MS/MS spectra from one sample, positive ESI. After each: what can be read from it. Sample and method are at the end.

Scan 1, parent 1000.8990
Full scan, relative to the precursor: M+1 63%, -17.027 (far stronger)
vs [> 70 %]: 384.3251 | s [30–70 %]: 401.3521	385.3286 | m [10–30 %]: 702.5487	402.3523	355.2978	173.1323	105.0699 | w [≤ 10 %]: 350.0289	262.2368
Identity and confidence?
Small ions: 173.1323 C13H17+, 105.0699 C8H9+. Eluted at 1040 s. Energy setting: 30.

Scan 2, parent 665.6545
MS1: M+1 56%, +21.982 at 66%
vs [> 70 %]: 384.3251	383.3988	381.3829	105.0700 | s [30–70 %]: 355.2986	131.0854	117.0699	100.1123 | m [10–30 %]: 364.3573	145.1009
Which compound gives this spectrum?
Likely formula C42H84N2O3 ([M+H]+, ion C42H85N2O3+). (p = 0.78). Eluted at 1040 s. Energy setting: 30.
Annotated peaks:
383.3988 C24H51N2O+
364.3573 C24H46NO+
145.1009 C11H13+
131.0854 C10H11+
117.0699 C9H9+
105.0700 C8H9+
100.1123 C6H14N+
Possible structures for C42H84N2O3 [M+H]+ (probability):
11% CCCCCCCCCCCCCCCCCC(=O)NCCCCCCNC(=O)CCCCCCCCCCC(O)CCCCCC (in silico)
89% none of these

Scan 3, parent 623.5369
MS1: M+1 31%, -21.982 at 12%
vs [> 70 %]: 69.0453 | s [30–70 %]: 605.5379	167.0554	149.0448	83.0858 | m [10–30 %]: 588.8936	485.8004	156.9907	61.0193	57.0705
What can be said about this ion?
Small ions: 149.0448 C5H9O5+, 83.0858 C6H11+, 69.0453 C3H5N2+. Eluted at 1040 s. Energy setting: 30.

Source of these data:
Mass spectrometer: Thermo Q Exactive HF-X Orbitrap
Preparation in this study: Plasma fractionated by FPLC (Superose 6); lipids extracted with MTBE/methanol/water with SPLASH internal standard; reversed-phase C30 LC-MS, Q Exactive HF-X, polarity switching, 200-1400 m/z.
Run type: pooled QC
Method: reversed phase C30, polarity switching
This injection: chromatography: Reversed phase; Thermo Accucore C30 (150 x 2.1 mm, 2.6 µm); material: Blood (plasma); sample source: Plasma VLDL Fraction
Title: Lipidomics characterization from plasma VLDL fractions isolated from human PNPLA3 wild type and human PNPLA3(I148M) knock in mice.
